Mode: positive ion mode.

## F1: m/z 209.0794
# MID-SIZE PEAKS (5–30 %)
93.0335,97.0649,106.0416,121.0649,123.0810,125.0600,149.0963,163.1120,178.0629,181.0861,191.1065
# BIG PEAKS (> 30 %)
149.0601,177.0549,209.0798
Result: Fragments with one fitting formula: 149.0963 C10H13O+, 125.0600 C7H9O2+, 123.0810 C8H11O+, 121.0649 C8H9O+, 97.0649 C6H9O+, 93.0335 C6H5O+. No confident formula. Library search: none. It comes off at 2.1 min.

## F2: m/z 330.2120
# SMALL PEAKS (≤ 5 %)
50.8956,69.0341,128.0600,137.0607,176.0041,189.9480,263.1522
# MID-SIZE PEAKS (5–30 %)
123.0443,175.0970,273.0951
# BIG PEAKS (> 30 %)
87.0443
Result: Fragments with one fitting formula: 123.0443 C7H7O2+, 87.0443 C4H7O2+. No confident formula. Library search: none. It comes off at 2.1 min.

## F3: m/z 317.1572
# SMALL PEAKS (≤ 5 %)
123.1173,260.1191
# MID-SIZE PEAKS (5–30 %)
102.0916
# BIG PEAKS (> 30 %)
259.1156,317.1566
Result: Best ion formula, uncertain: C13H26NaO7+. This ion alone may not settle the call. (p = 0.53). It comes off at 2.0 min.
Peak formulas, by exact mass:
259.1156 C10H20NaO6+ (loss of C3H6O)
317.1566 C13H26NaO7+ precursor

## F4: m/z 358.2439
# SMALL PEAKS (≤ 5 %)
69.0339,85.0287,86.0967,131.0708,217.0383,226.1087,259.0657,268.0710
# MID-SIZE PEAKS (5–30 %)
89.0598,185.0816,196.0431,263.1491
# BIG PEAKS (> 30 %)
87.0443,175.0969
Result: Fragments with one fitting formula: 89.0598 C4H9O2+, 87.0443 C4H7O2+. No confident formula. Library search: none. It comes off at 2.1 min.

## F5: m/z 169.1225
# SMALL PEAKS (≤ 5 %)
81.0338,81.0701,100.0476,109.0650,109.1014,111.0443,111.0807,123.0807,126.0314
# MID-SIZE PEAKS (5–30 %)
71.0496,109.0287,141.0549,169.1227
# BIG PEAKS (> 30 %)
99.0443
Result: C10H17O2+; most likely C10H16O2 as [M+H]+. No structure assigned. (p = 0.86). It comes off at 2.3 min.
Peak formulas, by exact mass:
71.0496 C4H7O+ (loss of C6H10O)
99.0443 C5H7O2+ (loss of C5H10)
109.0650 C7H9O+ (loss of C3H8O)
169.1227 C10H17O2+ precursor

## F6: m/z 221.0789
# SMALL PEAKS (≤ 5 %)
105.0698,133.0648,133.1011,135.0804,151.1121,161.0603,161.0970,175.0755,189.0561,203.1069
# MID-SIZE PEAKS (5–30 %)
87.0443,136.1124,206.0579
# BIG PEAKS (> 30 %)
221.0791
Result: Best ion formula, uncertain: C10H14NaO4+. This scan alone may not settle the call. It comes off at 2.0 min.

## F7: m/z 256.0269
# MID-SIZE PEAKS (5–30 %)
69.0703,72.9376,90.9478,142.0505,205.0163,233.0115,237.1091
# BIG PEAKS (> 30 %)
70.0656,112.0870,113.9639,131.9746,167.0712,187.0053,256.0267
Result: Reads as iron adduct ion (FeC9H14NO4+). (p = 0.73). It comes off at 2.0 min.

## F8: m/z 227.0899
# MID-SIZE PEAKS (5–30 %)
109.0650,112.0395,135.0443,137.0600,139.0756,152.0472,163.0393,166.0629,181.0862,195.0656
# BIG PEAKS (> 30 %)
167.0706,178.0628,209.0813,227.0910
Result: C11H15O5+; most likely C11H14O5 as [M+H]+. No structure assigned. (p = 0.82). It comes off at 2.1 min.
Peak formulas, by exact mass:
109.0650 C7H9O+
135.0443 C8H7O2+ (loss of C3H8O3)
137.0600 C8H9O2+ (loss of C3H6O3)
139.0756 C8H11O2+ (loss of C3H4O3)
163.0393 C9H7O3+ (loss of C2H8O2)
166.0629 C9H10O3+•
167.0706 C9H11O3+ (loss of C2H4O2)
178.0628 C10H10O3+•
181.0862 C10H13O3+ (loss of CH2O2)
195.0656 C10H11O4+ (loss of CH4O)
209.0813 C11H13O4+ (loss of H2O)
227.0910 C11H15O5+ precursor

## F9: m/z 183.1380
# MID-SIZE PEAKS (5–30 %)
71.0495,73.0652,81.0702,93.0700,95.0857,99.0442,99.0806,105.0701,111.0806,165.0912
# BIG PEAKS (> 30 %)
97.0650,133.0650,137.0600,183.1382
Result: C11H19O2+; most likely C11H18O2 as [M+H]+. No structure assigned. (p = 0.81). It comes off at 2.3 min.
Peak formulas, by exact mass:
71.0495 C4H7O+
73.0652 C4H9O+
81.0702 C6H9+
93.0700 C7H9+ (loss of C4H10O2)
95.0857 C7H11+ (loss of C4H8O2)
97.0650 C6H9O+ (loss of C5H10O)
99.0442 C5H7O2+ (loss of C6H12)
99.0806 C6H11O+ (loss of C5H8O)
105.0701 C8H9+ (loss of C3H10O2)
111.0806 C7H11O+ (loss of C4H8O)
183.1382 C11H19O2+ precursor

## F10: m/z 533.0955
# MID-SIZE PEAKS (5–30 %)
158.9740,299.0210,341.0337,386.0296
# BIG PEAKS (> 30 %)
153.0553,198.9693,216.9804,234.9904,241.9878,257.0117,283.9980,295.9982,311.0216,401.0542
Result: Losses from the precursor: C5H8O4 to 401.0542. Fragments with one fitting formula: 153.0553 C8H9O3+. No confident formula. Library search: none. It comes off at 2.1 min.

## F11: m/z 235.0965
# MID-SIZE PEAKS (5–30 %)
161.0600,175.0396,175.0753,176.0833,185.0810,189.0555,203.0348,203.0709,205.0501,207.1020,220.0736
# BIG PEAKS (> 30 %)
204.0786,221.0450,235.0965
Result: Composition C13H15O4+; not identified further. (p = 1.00). It comes off at 2.2 min.
Peak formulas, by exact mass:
161.0600 C10H9O2+ (loss of C3H6O2)
175.0396 C10H7O3+ (loss of C3H8O)
175.0753 C11H11O2+ (loss of C2H4O2)
176.0833 C11H12O2+•
185.0810 C9H13O4+ (loss of C4H2)
189.0555 C11H9O3+ (loss of C2H6O)
203.0709 C12H11O3+ (loss of CH4O)
204.0786 C12H12O3+•
205.0501 C11H9O4+ (loss of C2H6)
207.1020 C12H15O3+ (loss of CO)
220.0736 C12H12O4+•
235.0965 C13H15O4+ precursor
Ranked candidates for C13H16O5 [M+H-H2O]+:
Methyl 3,4,5-trimethoxycinnamate, COC(=O)C=Cc1cc(OC)c(OC)c(OC)c1 0.15
other 0.85

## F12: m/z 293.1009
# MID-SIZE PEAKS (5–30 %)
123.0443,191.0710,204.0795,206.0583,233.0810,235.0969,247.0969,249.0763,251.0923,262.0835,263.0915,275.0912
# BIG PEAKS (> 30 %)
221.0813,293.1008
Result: Best ion formula, uncertain: C15H17O6+. This ion alone may not settle the call. (p = 0.61). It comes off at 2.1 min.
Peak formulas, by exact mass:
123.0443 C7H7O2+
191.0710 C11H11O3+
206.0583 C11H10O4+•
221.0813 C12H13O4+ (loss of C3H4O2)
233.0810 C13H13O4+ (loss of C2H4O2)
235.0969 C13H15O4+ (loss of C2H2O2)
247.0969 C14H15O4+ (loss of CH2O2)
249.0763 C13H13O5+ (loss of C2H4O)
251.0923 C13H15O5+ (loss of C2H2O)
262.0835 C14H14O5+•
263.0915 C14H15O5+ (loss of CH2O)
275.0912 C15H15O5+ (loss of H2O)
293.1008 C15H17O6+ precursor

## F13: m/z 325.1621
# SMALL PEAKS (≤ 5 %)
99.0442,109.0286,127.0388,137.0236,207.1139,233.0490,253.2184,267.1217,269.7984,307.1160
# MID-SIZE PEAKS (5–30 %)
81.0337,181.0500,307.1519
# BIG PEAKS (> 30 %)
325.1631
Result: C15H26NaO6+; most likely C15H26O6 as [M+Na]+. No structure assigned. (p = 0.73). It comes off at 2.1 min.
Peak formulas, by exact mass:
81.0337 C5H5O+
99.0442 C5H7O2+
109.0286 C6H5O2+
127.0388 C6H7O3+
137.0236 C7H5O3+
267.1217 C12H20NaO5+ (loss of C3H6O)
307.1519 C15H24NaO5+ (loss of H2O)
325.1631 C15H26NaO6+ precursor

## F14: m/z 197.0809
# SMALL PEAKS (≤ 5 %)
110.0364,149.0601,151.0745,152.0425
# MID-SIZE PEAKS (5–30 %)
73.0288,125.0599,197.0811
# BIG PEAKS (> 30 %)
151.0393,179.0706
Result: [M+H]+ of C10H12O4; best candidate, uncertain: beta-Hydroxypropiovanillone, COc1cc(C(=O)CCO)ccc1O. Class: Organooxygen compounds. (p = 0.58). It comes off at 2.0 min.
Peak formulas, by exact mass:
73.0288 C3H5O2+
125.0599 C7H9O2+ (loss of C3H4O2)
151.0393 C8H7O3+ (loss of C2H6O)
179.0706 C10H11O3+ (loss of H2O)
197.0811 C10H13O4+ precursor
Ranked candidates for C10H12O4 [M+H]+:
beta-Hydroxypropiovanillone, COc1cc(C(=O)CCO)ccc1O 0.58
3-hydroxy-1-(3-hydroxy-4-methoxyphenyl)propan-1-one, COc1ccc(C(=O)CCO)cc1O 0.03
other 0.39

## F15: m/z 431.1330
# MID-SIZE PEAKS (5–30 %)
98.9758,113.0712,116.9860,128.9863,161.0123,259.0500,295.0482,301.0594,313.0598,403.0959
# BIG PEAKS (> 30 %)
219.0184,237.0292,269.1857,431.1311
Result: Fragments with one fitting formula: 113.0712 C5H9N2O+. No confident formula. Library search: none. It comes off at 1.9 min.

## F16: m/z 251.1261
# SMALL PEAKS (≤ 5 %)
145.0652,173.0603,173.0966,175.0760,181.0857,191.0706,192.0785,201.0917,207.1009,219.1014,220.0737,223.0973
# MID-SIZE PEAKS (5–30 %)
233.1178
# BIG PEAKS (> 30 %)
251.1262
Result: Best ion formula, uncertain: C12H20NaO4+. This ion alone may not settle the call. It comes off at 1.9 min.

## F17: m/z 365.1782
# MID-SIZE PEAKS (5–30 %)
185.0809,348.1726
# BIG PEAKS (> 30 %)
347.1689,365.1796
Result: Losses from the precursor: H2O to 347.1689. Ranked ion formulas (unconfirmed): C20H29O4S+ (score 0.88, explains 75%). The first would be C20H28O4S as [M+H]+. Under C20H29O4S+: assigned ions: 347.1689 C20H27O3S+, 185.0809 C9H13O4+. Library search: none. It comes off at 2.0 min.

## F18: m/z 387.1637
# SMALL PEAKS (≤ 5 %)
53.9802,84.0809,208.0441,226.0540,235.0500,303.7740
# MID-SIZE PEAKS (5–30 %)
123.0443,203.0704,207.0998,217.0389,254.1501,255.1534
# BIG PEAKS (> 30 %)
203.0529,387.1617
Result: Losses from the precursor: C6H12O6 to 207.0998. Fragments with one fitting formula: 123.0443 C7H7O2+, 84.0809 C5H10N+. No confident formula. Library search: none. It comes off at 1.9 min.

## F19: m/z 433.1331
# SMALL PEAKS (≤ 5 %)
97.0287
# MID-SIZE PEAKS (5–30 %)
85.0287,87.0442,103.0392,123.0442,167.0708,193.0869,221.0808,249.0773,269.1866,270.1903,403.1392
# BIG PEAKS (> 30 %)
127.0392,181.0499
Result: [M+H]+ of C18H24O12; a weak lead is Licoagroside B, Cc1occc(=O)c1OC1OC(COC(=O)CC(C)(O)CC(=O)O)C(O)C(O)C1O or something close to it. (p = 0.57). It comes off at 2.3 min.
Peak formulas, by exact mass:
85.0287 C4H5O2+
87.0442 C4H7O2+
103.0392 C4H7O3+
123.0442 C7H7O2+
127.0392 C6H7O3+
167.0708 C9H11O3+
181.0499 C9H9O4+
193.0869 C11H13O3+
221.0808 C12H13O4+
249.0773 C13H13O5+
Ranked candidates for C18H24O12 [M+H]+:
Licoagroside B, Cc1occc(=O)c1OC1OC(COC(=O)CC(C)(O)CC(=O)O)C(O)C(O)C1O 0.16
other 0.84

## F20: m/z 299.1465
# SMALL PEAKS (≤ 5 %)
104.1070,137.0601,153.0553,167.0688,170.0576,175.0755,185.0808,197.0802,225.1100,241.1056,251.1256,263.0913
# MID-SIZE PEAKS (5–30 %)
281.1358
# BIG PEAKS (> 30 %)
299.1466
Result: Best ion formula, uncertain: C13H24NaO6+. (p = 0.61). It comes off at 2.0 min.
Peak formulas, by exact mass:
137.0601 C8H9O2+
153.0553 C8H9O3+
167.0688 C7H12NaO3+
175.0755 C11H11O2+
185.0808 C9H13O4+
197.0802 C10H13O4+
225.1100 C10H18NaO4+ (loss of C3H6O2)
241.1056 C10H18NaO5+ (loss of C3H6O)
251.1256 C12H20NaO4+ (loss of CH4O2)
281.1358 C13H22NaO5+ (loss of H2O)
299.1466 C13H24NaO6+ precursor

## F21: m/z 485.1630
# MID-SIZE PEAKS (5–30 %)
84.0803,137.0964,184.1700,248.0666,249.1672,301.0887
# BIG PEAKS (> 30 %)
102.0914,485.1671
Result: Fragments with one fitting formula: 137.0964 C9H13O+, 102.0914 C5H12NO+, 84.0803 C5H10N+. No confident formula. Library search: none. It comes off at 1.9 min.

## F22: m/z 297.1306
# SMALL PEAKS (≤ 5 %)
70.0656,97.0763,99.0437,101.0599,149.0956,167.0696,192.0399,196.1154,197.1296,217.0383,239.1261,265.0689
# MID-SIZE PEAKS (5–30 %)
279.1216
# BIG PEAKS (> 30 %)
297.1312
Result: Losses from the precursor: H2O to 279.1216. Ranked ion formulas (unconfirmed): C11H17N6O4+ (score 0.85, explains 75%). The first would be C11H16N6O4 as [M+H]+. Under C11H17N6O4+: peaks explained: 279.1216 C11H15N6O3+, 239.1261 C9H15N6O2+, 192.0399 C8H6N3O3+, 101.0599 C5H9O2+, 99.0437 C5H7O2+, 97.0763 C5H9N2+, 70.0656 C4H8N+. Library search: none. It comes off at 2.0 min.

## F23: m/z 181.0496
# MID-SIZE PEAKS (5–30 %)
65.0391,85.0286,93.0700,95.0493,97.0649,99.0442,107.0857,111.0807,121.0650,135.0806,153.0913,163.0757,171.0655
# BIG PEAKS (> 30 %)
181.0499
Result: Composition C9H9O4+; not identified further. It comes off at 2.0 min.

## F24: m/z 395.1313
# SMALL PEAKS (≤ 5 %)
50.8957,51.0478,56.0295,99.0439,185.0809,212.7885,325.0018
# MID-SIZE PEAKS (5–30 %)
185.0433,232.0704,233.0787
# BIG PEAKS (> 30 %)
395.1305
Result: Likely Syringin, COc1cc(C=CCO)cc(OC)c1OC1OC(CO)C(O)C(O)C1O or a close isomer (C17H24O9, [M+Na]+). (p = 0.87). It comes off at 2.0 min.
Peak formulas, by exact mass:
99.0439 C5H7O2+
185.0433 C6H10NaO5+
185.0809 C9H13O4+
232.0704 C11H13NaO4+•
233.0787 C11H14NaO4+
395.1305 C17H24NaO9+ precursor
Ranked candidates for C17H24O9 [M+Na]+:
Syringin, COc1cc(C=CCO)cc(OC)c1OC1OC(CO)C(O)C(O)C1O 0.87
other 0.13

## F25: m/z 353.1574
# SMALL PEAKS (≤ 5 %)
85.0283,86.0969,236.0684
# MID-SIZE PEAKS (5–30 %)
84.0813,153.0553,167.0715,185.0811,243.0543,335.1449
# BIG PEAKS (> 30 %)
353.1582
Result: Fragments with one fitting formula: 153.0553 C8H9O3+, 86.0969 C5H12N+, 85.0283 C4H5O2+, 84.0813 C5H10N+. No confident formula. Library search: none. It comes off at 2.1 min.

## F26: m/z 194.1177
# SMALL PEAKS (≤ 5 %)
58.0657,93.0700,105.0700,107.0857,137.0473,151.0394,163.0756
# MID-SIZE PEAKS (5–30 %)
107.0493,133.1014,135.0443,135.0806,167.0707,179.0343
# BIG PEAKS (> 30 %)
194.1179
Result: C11H16NO2+; most likely C11H15NO2 as [M+H]+. No structure assigned. (p = 0.85). It comes off at 2.3 min.
Peak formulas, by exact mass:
58.0657 C3H8N+
93.0700 C7H9+
105.0700 C8H9+ (loss of C3H7NO2)
107.0493 C7H7O+ (loss of C4H9NO)
107.0857 C8H11+ (loss of C3H5NO2)
133.1014 C10H13+ (loss of CH3NO2)
135.0443 C8H7O2+ (loss of C3H9N)
135.0806 C9H11O+ (loss of C2H5NO)
163.0756 C10H11O2+ (loss of CH5N)
194.1179 C11H16NO2+ precursor
Ranked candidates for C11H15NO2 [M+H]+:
3,4-Methylenedioxy-N-methylamphetamine (MDMA), CNC(C)Cc1ccc2c(c1)OCO2 0.27
other 0.73

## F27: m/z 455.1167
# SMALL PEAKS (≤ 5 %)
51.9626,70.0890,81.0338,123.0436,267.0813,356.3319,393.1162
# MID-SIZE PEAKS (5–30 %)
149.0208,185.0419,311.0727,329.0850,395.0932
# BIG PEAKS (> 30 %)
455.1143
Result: [M+Na]+ of C18H24O12; a weak lead is Licoagroside B, Cc1occc(=O)c1OC1OC(COC(=O)CC(C)(O)CC(=O)O)C(O)C(O)C1O or something close to it. (p = 0.69). It comes off at 2.3 min.
Peak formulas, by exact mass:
81.0338 C5H5O+
123.0436 C7H7O2+
149.0208 C6H6NaO3+
185.0419 C6H10NaO5+
329.0850 C12H18NaO9+
393.1162 C17H22NaO9+ (loss of CH2O3)
455.1143 C18H24NaO12+ precursor
Ranked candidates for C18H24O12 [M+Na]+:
Licoagroside B, Cc1occc(=O)c1OC1OC(COC(=O)CC(C)(O)CC(=O)O)C(O)C(O)C1O 0.69
other 0.31

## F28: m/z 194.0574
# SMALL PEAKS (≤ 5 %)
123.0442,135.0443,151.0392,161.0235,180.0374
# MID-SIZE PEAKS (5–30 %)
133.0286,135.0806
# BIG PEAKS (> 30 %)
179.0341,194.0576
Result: Reads as calcium adduct ion (CaC4H14N2O4+). (p = 0.63). It comes off at 2.2 min.

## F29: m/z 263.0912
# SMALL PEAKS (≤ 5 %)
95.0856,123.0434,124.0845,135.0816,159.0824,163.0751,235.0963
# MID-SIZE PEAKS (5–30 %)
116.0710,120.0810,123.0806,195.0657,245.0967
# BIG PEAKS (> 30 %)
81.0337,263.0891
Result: Losses from the precursor: CO to 235.0963. Fragments with one fitting formula: 123.0806 C8H11O+, 120.0810 C8H10N+, 116.0710 C5H10NO2+, 95.0856 C7H11+, 81.0337 C5H5O+. No confident formula. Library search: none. It comes off at 2.2 min.

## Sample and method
Source: Homo sapiens
Mass spectrometer: Q Exactive
Preparation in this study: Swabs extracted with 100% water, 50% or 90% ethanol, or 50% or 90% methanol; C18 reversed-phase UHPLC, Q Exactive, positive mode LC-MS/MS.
Sample metadata: method: C18 RP-UHPLC Q Exactive positive; extract: 90% methanol; swab type: S2; material: feces
Dataset: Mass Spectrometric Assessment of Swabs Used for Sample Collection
Tags: Swab, metabolomics, GNPS, feces
